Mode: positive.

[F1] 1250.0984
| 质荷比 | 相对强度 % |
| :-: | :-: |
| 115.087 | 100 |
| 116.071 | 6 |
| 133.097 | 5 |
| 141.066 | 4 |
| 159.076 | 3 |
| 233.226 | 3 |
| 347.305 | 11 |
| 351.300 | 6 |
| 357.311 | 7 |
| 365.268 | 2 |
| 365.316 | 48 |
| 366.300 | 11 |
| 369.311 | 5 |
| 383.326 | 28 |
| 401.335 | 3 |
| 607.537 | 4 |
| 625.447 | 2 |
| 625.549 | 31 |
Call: Tentatively 5-amino-2-(9-tridecanoyloxynonadecanoylamino)pentanoic acid, CCCCCCCCCCCCC(=O)OC(CCCCCCCCCC)CCCCCCCC(=O)NC(CCCN)C(=O)O or a related isomer (C37H72N2O5, [2M+H]+). Class: Carboxylic acids and derivatives. This ion alone may not settle the call. Confidence 0.52. RT 78.8 min.
Fragment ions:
- 383.326 C22H43N2O3+
- 369.311 C21H41N2O3+
- 366.300 C22H40NO3+
- 365.316 C22H41N2O2+
- 357.311 C20H41N2O3+
- 351.300 C21H39N2O2+
- 347.305 C22H39N2O+
- 133.097 C5H13N2O2+
- 116.071 C5H10NO2+
- 115.087 C5H11N2O+

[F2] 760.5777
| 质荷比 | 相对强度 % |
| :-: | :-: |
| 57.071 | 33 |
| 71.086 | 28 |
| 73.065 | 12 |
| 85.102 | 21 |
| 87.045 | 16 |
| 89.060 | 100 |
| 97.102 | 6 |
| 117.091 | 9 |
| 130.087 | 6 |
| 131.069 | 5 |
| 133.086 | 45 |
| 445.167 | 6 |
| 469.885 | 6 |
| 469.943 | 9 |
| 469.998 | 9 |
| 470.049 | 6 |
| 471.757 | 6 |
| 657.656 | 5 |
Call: Tentatively CCCCCCCCCCCCCCOCCOCCOCCOCCOCCOCCOCCOCCOCCOCCOCCOCCO or a related isomer (C38H78O13, [M+NH4]+). Confidence 0.51. RT 79.0 min.
Chance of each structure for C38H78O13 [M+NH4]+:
- CCCCCCCCCCCCCCOCCOCCOCCOCCOCCOCCOCCOCCOCCOCCOCCOCCO (51%)
- something else (49%)
Fragment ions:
- 133.086 C6H13O3+
- 117.091 C6H13O2+
- 97.102 C7H13+
- 89.060 C4H9O2+
- 87.045 C4H7O2+
- 85.102 C6H13+
- 73.065 C4H9O+
- 71.086 C5H11+
- 57.071 C4H9+

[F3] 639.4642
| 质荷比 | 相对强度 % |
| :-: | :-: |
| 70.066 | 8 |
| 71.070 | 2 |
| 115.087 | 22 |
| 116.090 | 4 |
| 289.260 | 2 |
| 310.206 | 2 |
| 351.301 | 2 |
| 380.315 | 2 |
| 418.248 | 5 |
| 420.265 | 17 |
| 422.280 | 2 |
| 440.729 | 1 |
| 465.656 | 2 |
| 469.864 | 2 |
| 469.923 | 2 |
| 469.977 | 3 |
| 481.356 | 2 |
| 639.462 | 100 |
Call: No confident match or formula. RT 78.9 min.

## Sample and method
Organism or sample type: Streptomyces coelicolor
Acquired on: Diones UltiMate 3000
Study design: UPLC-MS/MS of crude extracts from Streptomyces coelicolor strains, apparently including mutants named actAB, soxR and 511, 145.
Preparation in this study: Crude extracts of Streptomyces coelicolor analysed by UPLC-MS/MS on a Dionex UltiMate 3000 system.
Title: Streptomyces data August 2019
